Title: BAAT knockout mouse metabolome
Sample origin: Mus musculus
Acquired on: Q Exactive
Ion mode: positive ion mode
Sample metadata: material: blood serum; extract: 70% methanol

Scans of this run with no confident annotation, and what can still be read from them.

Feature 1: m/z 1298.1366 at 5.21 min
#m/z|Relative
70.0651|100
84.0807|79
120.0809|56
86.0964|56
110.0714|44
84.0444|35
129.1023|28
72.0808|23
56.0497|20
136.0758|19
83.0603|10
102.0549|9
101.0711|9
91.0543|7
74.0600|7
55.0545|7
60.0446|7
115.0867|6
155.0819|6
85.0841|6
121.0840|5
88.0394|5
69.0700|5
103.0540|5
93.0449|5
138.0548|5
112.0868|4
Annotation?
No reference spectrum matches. Formula: undetermined. By mass alone: 155.0819 C7H11N2O2+, 136.0758 C8H10NO+, 129.1023 C6H13N2O+, 115.0867 C5H11N2O+, 110.0714 C5H8N3+, 103.0540 C8H7+, 102.0549 C4H8NO2+, 101.0711 C4H9N2O+, 91.0543 C7H7+, 88.0394 C3H6NO2+, 86.0964 C5H12N+, 84.0807 C5H10N+, 84.0444 C4H6NO+, 83.0603 C4H7N2+, 74.0600 C3H8NO+, 72.0808 C4H10N+, 70.0651 C4H8N+, 69.0700 C5H9+, 60.0446 C2H6NO+, 56.0497 C3H6N+, 55.0545 C4H7+. Commonly read as 136.0758 (tyrosine immonium), 110.0714 (histidine immonium), 86.0964 (leucine or isoleucine immonium), though other structures fit.

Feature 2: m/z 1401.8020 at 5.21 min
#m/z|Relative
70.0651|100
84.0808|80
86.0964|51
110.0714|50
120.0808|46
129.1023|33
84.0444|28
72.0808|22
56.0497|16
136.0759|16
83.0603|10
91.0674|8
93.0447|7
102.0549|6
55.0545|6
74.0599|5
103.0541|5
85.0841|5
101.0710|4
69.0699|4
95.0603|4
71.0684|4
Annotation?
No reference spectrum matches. Formula: undetermined. By mass alone: 136.0759 C8H10NO+, 129.1023 C6H13N2O+, 110.0714 C5H8N3+, 102.0549 C4H8NO2+, 93.0447 C5H5N2+, 86.0964 C5H12N+, 84.0808 C5H10N+, 84.0444 C4H6NO+, 83.0603 C4H7N2+, 72.0808 C4H10N+, 70.0651 C4H8N+, 56.0497 C3H6N+, 55.0545 C4H7+. Commonly read as 136.0759 (tyrosine immonium), 110.0714 (histidine immonium), 86.0964 (leucine or isoleucine immonium), though other structures fit.

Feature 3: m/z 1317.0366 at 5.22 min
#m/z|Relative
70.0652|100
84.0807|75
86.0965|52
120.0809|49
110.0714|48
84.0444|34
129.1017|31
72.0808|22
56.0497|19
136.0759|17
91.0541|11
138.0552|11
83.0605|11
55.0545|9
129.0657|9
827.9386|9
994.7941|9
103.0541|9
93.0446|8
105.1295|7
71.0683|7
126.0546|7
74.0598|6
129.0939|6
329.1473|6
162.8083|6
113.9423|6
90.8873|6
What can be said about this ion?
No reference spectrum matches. Formula: undetermined. By mass alone: 138.0552 C7H8NO2+, 136.0759 C8H10NO+, 129.0657 C5H9N2O2+, 126.0546 C6H8NO2+, 110.0714 C5H8N3+, 103.0541 C8H7+, 93.0446 C5H5N2+, 91.0541 C7H7+, 86.0965 C5H12N+, 84.0807 C5H10N+, 84.0444 C4H6NO+, 83.0605 C4H7N2+, 74.0598 C3H8NO+, 72.0808 C4H10N+, 70.0652 C4H8N+, 56.0497 C3H6N+, 55.0545 C4H7+. Commonly read as 136.0759 (tyrosine immonium), 110.0714 (histidine immonium), 86.0965 (leucine or isoleucine immonium), though other structures fit.

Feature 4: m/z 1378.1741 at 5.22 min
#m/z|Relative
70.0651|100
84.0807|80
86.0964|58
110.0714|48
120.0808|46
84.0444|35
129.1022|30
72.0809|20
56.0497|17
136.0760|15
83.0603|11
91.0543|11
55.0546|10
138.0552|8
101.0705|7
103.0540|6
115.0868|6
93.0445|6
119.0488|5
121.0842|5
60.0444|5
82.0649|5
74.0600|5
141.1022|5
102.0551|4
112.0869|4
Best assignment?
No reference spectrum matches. Formula: undetermined. By mass alone: 138.0552 C7H8NO2+, 136.0760 C8H10NO+, 129.1022 C6H13N2O+, 119.0488 C8H7O+, 115.0868 C5H11N2O+, 110.0714 C5H8N3+, 103.0540 C8H7+, 101.0705 C4H9N2O+, 93.0445 C5H5N2+, 91.0543 C7H7+, 86.0964 C5H12N+, 84.0807 C5H10N+, 84.0444 C4H6NO+, 83.0603 C4H7N2+, 72.0809 C4H10N+, 70.0651 C4H8N+, 56.0497 C3H6N+, 55.0546 C4H7+. Commonly read as 110.0714 (histidine immonium), 86.0964 (leucine or isoleucine immonium), 84.0807 (lysine or pipecolate immonium), though other structures fit.

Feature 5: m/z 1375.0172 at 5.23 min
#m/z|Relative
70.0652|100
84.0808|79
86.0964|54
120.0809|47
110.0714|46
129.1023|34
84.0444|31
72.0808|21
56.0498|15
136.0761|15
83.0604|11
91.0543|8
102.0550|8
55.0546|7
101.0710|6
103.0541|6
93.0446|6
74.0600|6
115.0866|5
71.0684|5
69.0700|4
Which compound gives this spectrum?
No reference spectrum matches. Formula: undetermined. By mass alone: 136.0761 C8H10NO+, 129.1023 C6H13N2O+, 110.0714 C5H8N3+, 103.0541 C8H7+, 102.0550 C4H8NO2+, 101.0710 C4H9N2O+, 93.0446 C5H5N2+, 91.0543 C7H7+, 86.0964 C5H12N+, 84.0808 C5H10N+, 84.0444 C4H6NO+, 83.0604 C4H7N2+, 74.0600 C3H8NO+, 72.0808 C4H10N+, 70.0652 C4H8N+, 56.0498 C3H6N+, 55.0546 C4H7+. Commonly read as 110.0714 (histidine immonium), 86.0964 (leucine or isoleucine immonium), 84.0808 (lysine or pipecolate immonium), though other structures fit.

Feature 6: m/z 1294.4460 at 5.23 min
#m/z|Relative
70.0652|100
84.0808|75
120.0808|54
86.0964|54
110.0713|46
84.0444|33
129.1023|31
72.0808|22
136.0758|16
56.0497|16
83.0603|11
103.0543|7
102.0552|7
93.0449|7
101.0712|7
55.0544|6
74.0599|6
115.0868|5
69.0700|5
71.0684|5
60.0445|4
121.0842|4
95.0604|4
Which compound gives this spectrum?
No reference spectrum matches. Formula: undetermined. By mass alone: 136.0758 C8H10NO+, 129.1023 C6H13N2O+, 115.0868 C5H11N2O+, 110.0713 C5H8N3+, 103.0543 C8H7+, 102.0552 C4H8NO2+, 101.0712 C4H9N2O+, 93.0449 C5H5N2+, 86.0964 C5H12N+, 84.0808 C5H10N+, 84.0444 C4H6NO+, 83.0603 C4H7N2+, 74.0599 C3H8NO+, 72.0808 C4H10N+, 70.0652 C4H8N+, 56.0497 C3H6N+, 55.0544 C4H7+. Commonly read as 136.0758 (tyrosine immonium), 110.0713 (histidine immonium), 86.0964 (leucine or isoleucine immonium), though other structures fit.

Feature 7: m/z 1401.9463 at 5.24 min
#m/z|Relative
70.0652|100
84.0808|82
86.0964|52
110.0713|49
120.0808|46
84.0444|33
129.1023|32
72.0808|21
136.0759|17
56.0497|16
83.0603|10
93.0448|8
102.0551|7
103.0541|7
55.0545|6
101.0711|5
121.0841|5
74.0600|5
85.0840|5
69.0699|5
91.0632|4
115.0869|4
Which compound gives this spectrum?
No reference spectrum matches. Formula: undetermined. By mass alone: 136.0759 C8H10NO+, 129.1023 C6H13N2O+, 110.0713 C5H8N3+, 103.0541 C8H7+, 102.0551 C4H8NO2+, 101.0711 C4H9N2O+, 93.0448 C5H5N2+, 86.0964 C5H12N+, 84.0808 C5H10N+, 84.0444 C4H6NO+, 83.0603 C4H7N2+, 72.0808 C4H10N+, 70.0652 C4H8N+, 56.0497 C3H6N+, 55.0545 C4H7+. Commonly read as 136.0759 (tyrosine immonium), 110.0713 (histidine immonium), 86.0964 (leucine or isoleucine immonium), though other structures fit.

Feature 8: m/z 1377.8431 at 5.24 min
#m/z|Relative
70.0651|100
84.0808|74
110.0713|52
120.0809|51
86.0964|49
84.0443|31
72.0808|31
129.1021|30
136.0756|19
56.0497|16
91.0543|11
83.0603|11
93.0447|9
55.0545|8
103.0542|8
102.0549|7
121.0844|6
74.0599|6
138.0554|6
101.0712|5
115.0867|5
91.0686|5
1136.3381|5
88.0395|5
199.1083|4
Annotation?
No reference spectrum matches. Formula: undetermined. By mass alone: 138.0554 C7H8NO2+, 136.0756 C8H10NO+, 129.1021 C6H13N2O+, 115.0867 C5H11N2O+, 110.0713 C5H8N3+, 103.0542 C8H7+, 102.0549 C4H8NO2+, 101.0712 C4H9N2O+, 93.0447 C5H5N2+, 91.0543 C7H7+, 86.0964 C5H12N+, 84.0808 C5H10N+, 84.0443 C4H6NO+, 83.0603 C4H7N2+, 74.0599 C3H8NO+, 72.0808 C4H10N+, 70.0651 C4H8N+, 56.0497 C3H6N+, 55.0545 C4H7+. Commonly read as 136.0756 (tyrosine immonium), 110.0713 (histidine immonium), 86.0964 (leucine or isoleucine immonium), though other structures fit.

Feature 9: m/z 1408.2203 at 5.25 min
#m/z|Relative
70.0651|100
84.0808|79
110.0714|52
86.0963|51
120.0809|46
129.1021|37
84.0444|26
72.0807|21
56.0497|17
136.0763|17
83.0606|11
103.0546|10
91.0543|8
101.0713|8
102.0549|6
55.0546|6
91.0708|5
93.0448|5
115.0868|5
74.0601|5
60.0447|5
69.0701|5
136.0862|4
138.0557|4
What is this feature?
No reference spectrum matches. Formula: undetermined. By mass alone: 129.1021 C6H13N2O+, 115.0868 C5H11N2O+, 110.0714 C5H8N3+, 103.0546 C8H7+, 102.0549 C4H8NO2+, 101.0713 C4H9N2O+, 93.0448 C5H5N2+, 91.0543 C7H7+, 86.0963 C5H12N+, 84.0808 C5H10N+, 84.0444 C4H6NO+, 83.0606 C4H7N2+, 72.0807 C4H10N+, 70.0651 C4H8N+, 56.0497 C3H6N+, 55.0546 C4H7+. Commonly read as 110.0714 (histidine immonium), 86.0963 (leucine or isoleucine immonium), 84.0808 (lysine or pipecolate immonium), though other structures fit.

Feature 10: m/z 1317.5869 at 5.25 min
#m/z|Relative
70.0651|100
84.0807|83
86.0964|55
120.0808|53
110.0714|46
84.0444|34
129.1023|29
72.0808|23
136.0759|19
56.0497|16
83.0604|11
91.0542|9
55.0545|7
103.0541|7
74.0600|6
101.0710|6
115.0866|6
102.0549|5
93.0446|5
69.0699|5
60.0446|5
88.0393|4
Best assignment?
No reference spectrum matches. Formula: undetermined. By mass alone: 136.0759 C8H10NO+, 129.1023 C6H13N2O+, 115.0866 C5H11N2O+, 110.0714 C5H8N3+, 103.0541 C8H7+, 102.0549 C4H8NO2+, 101.0710 C4H9N2O+, 93.0446 C5H5N2+, 91.0542 C7H7+, 86.0964 C5H12N+, 84.0807 C5H10N+, 84.0444 C4H6NO+, 83.0604 C4H7N2+, 74.0600 C3H8NO+, 72.0808 C4H10N+, 70.0651 C4H8N+, 69.0699 C5H9+, 56.0497 C3H6N+, 55.0545 C4H7+. Commonly read as 136.0759 (tyrosine immonium), 110.0714 (histidine immonium), 86.0964 (leucine or isoleucine immonium), though other structures fit.

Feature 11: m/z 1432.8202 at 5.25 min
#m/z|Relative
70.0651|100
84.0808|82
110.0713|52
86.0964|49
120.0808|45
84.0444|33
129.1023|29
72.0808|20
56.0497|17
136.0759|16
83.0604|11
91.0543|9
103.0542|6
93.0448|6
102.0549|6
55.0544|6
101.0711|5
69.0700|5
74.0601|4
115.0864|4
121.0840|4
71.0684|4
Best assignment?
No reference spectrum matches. Formula: undetermined. By mass alone: 136.0759 C8H10NO+, 129.1023 C6H13N2O+, 110.0713 C5H8N3+, 103.0542 C8H7+, 102.0549 C4H8NO2+, 101.0711 C4H9N2O+, 93.0448 C5H5N2+, 91.0543 C7H7+, 86.0964 C5H12N+, 84.0808 C5H10N+, 84.0444 C4H6NO+, 83.0604 C4H7N2+, 72.0808 C4H10N+, 70.0651 C4H8N+, 56.0497 C3H6N+, 55.0544 C4H7+. Commonly read as 136.0759 (tyrosine immonium), 110.0713 (histidine immonium), 86.0964 (leucine or isoleucine immonium), though other structures fit.

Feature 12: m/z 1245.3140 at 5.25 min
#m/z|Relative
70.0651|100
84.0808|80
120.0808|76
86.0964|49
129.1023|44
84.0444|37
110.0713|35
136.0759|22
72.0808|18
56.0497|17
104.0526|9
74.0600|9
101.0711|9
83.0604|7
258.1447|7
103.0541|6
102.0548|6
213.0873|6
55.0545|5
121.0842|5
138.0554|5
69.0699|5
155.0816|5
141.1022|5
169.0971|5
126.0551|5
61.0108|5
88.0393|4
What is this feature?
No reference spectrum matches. Formula: undetermined. By mass alone: 138.0554 C7H8NO2+, 136.0759 C8H10NO+, 129.1023 C6H13N2O+, 110.0713 C5H8N3+, 103.0541 C8H7+, 102.0548 C4H8NO2+, 101.0711 C4H9N2O+, 86.0964 C5H12N+, 84.0808 C5H10N+, 84.0444 C4H6NO+, 83.0604 C4H7N2+, 74.0600 C3H8NO+, 72.0808 C4H10N+, 70.0651 C4H8N+, 56.0497 C3H6N+, 55.0545 C4H7+. Commonly read as 136.0759 (tyrosine immonium), 110.0713 (histidine immonium), 86.0964 (leucine or isoleucine immonium), though other structures fit.

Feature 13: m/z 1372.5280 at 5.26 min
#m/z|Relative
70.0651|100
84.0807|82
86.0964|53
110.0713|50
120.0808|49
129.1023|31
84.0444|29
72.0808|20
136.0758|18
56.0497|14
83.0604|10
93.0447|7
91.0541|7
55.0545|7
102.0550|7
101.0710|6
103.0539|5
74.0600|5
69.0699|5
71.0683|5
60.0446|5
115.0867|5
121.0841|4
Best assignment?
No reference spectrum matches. Formula: undetermined. By mass alone: 136.0758 C8H10NO+, 129.1023 C6H13N2O+, 110.0713 C5H8N3+, 103.0539 C8H7+, 102.0550 C4H8NO2+, 101.0710 C4H9N2O+, 93.0447 C5H5N2+, 91.0541 C7H7+, 86.0964 C5H12N+, 84.0807 C5H10N+, 84.0444 C4H6NO+, 83.0604 C4H7N2+, 74.0600 C3H8NO+, 72.0808 C4H10N+, 70.0651 C4H8N+, 69.0699 C5H9+, 56.0497 C3H6N+, 55.0545 C4H7+. Commonly read as 136.0758 (tyrosine immonium), 110.0713 (histidine immonium), 86.0964 (leucine or isoleucine immonium), though other structures fit.

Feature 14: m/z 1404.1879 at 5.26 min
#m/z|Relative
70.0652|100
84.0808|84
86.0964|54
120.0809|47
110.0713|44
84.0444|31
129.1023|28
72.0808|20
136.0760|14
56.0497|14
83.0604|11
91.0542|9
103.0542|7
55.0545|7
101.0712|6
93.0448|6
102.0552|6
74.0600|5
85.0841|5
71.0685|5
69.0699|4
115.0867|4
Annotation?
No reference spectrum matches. Formula: undetermined. By mass alone: 136.0760 C8H10NO+, 129.1023 C6H13N2O+, 110.0713 C5H8N3+, 103.0542 C8H7+, 102.0552 C4H8NO2+, 101.0712 C4H9N2O+, 93.0448 C5H5N2+, 91.0542 C7H7+, 86.0964 C5H12N+, 84.0808 C5H10N+, 84.0444 C4H6NO+, 83.0604 C4H7N2+, 72.0808 C4H10N+, 70.0652 C4H8N+, 56.0497 C3H6N+, 55.0545 C4H7+. Commonly read as 110.0713 (histidine immonium), 86.0964 (leucine or isoleucine immonium), 84.0808 (lysine or pipecolate immonium), though other structures fit.

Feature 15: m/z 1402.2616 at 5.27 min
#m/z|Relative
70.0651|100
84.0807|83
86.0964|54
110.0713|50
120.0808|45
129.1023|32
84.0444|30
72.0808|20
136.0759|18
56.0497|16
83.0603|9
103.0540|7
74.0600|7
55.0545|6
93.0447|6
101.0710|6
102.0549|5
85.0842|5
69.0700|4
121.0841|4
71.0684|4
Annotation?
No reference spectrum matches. Formula: undetermined. By mass alone: 136.0759 C8H10NO+, 129.1023 C6H13N2O+, 110.0713 C5H8N3+, 103.0540 C8H7+, 101.0710 C4H9N2O+, 93.0447 C5H5N2+, 86.0964 C5H12N+, 84.0807 C5H10N+, 84.0444 C4H6NO+, 83.0603 C4H7N2+, 74.0600 C3H8NO+, 72.0808 C4H10N+, 70.0651 C4H8N+, 56.0497 C3H6N+, 55.0545 C4H7+. Commonly read as 136.0759 (tyrosine immonium), 110.0713 (histidine immonium), 86.0964 (leucine or isoleucine immonium), though other structures fit.

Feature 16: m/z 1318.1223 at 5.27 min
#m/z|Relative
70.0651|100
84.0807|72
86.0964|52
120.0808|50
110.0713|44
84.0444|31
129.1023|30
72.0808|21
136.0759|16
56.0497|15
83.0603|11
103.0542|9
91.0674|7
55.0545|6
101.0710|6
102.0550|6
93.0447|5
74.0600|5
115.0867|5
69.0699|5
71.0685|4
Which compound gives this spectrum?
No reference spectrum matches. Formula: undetermined. By mass alone: 136.0759 C8H10NO+, 129.1023 C6H13N2O+, 110.0713 C5H8N3+, 103.0542 C8H7+, 102.0550 C4H8NO2+, 101.0710 C4H9N2O+, 93.0447 C5H5N2+, 86.0964 C5H12N+, 84.0807 C5H10N+, 84.0444 C4H6NO+, 83.0603 C4H7N2+, 74.0600 C3H8NO+, 72.0808 C4H10N+, 70.0651 C4H8N+, 56.0497 C3H6N+, 55.0545 C4H7+. Commonly read as 136.0759 (tyrosine immonium), 110.0713 (histidine immonium), 86.0964 (leucine or isoleucine immonium), though other structures fit.
